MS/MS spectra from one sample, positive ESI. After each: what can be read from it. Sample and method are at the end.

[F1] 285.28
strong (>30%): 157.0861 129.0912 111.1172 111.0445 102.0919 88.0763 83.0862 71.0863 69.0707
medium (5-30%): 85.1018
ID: By mass alone: 129.0912 C7H13O2+, 111.1172 C8H15+, 85.1018 C6H13+, 83.0862 C6H11+, 71.0863 C5H11+, 69.0707 C5H9+. Retention time: 43.7 min.

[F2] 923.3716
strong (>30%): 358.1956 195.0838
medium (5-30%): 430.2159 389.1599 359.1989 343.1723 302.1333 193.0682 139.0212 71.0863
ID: By mass alone: 71.0863 C5H11+. Retention time: 43.7 min.

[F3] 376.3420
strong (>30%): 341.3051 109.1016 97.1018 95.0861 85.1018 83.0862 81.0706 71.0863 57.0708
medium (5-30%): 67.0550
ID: By mass alone: 109.1016 C8H13+, 97.1018 C7H13+, 95.0861 C7H11+, 85.1018 C6H13+, 83.0862 C6H11+, 81.0706 C6H9+, 71.0863 C5H11+, 67.0550 C5H7+. Retention time: 43.7 min.

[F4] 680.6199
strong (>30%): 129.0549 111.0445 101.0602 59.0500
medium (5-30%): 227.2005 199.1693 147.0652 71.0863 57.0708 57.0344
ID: By mass alone: 129.0549 C6H9O3+, 111.0445 C6H7O2+, 101.0602 C5H9O2+, 71.0863 C5H11+, 59.0500 C3H7O+. Retention time: 43.7 min.

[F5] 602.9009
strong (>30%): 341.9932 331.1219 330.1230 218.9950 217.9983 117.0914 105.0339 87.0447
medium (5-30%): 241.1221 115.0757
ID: By mass alone: 117.0914 C6H13O2+, 115.0757 C6H11O2+, 87.0447 C4H7O2+. Retention time: 43.7 min.

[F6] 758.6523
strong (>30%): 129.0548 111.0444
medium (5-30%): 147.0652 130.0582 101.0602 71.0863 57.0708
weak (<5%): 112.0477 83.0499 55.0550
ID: By mass alone: 129.0548 C6H9O3+, 111.0444 C6H7O2+, 101.0602 C5H9O2+, 71.0863 C5H11+. Retention time: 43.7 min.

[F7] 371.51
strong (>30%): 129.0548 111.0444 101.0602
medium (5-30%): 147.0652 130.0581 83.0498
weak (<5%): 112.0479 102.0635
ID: By mass alone: 129.0548 C6H9O3+, 111.0444 C6H7O2+, 101.0602 C5H9O2+, 83.0498 C5H7O+. Retention time: 43.7 min.

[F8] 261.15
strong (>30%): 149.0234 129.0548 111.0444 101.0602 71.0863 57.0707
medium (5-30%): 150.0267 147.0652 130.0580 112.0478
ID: By mass alone: 129.0548 C6H9O3+, 111.0444 C6H7O2+, 101.0602 C5H9O2+, 71.0863 C5H11+. Retention time: 43.7 min.

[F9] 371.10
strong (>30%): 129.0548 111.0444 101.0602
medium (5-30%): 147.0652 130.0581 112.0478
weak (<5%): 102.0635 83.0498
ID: By mass alone: 129.0548 C6H9O3+, 111.0444 C6H7O2+, 101.0602 C5H9O2+. Retention time: 43.7 min.

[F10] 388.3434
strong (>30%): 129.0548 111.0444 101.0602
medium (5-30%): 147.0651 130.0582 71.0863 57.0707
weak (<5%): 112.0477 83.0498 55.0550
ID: By mass alone: 129.0548 C6H9O3+, 111.0444 C6H7O2+, 101.0602 C5H9O2+, 71.0863 C5H11+, 57.0707 C4H9+. Retention time: 43.8 min.

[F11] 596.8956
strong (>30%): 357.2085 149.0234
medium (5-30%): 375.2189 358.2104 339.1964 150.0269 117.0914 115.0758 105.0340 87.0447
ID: By mass alone: 117.0914 C6H13O2+, 115.0758 C6H11O2+, 87.0447 C4H7O2+. Retention time: 43.8 min.

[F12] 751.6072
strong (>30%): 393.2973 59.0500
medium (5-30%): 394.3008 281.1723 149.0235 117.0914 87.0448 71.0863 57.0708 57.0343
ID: By mass alone: 117.0914 C6H13O2+, 87.0448 C4H7O2+, 71.0863 C5H11+, 59.0500 C3H7O+, 57.0343 C3H5O+. Retention time: 43.8 min.

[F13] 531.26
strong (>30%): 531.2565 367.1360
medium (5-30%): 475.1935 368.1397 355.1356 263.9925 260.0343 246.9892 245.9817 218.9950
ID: Unknown. Retention time: 43.8 min.

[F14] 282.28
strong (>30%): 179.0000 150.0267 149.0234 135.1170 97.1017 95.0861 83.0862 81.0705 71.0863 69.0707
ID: By mass alone: 97.1017 C7H13+, 95.0861 C7H11+, 83.0862 C6H11+, 81.0705 C6H9+, 71.0863 C5H11+, 69.0707 C5H9+. Retention time: 43.8 min.

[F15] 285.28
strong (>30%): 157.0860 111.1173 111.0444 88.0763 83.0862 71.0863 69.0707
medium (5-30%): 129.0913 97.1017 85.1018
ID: By mass alone: 129.0913 C7H13O2+, 111.1173 C8H15+, 97.1017 C7H13+, 85.1018 C6H13+, 83.0862 C6H11+, 71.0863 C5H11+, 69.0707 C5H9+. Retention time: 43.8 min.

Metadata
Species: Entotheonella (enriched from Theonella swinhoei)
Instrument: Q Exactive
Study design: Extracts of the marine sponge Theonella swinhoei (yellow chemotype) were compared with extracts of Entotheonella-enriched cell fractions obtained by differential centrifugation. The aim was to show which sponge natural products are associated with the Entotheonella symbiont.
Data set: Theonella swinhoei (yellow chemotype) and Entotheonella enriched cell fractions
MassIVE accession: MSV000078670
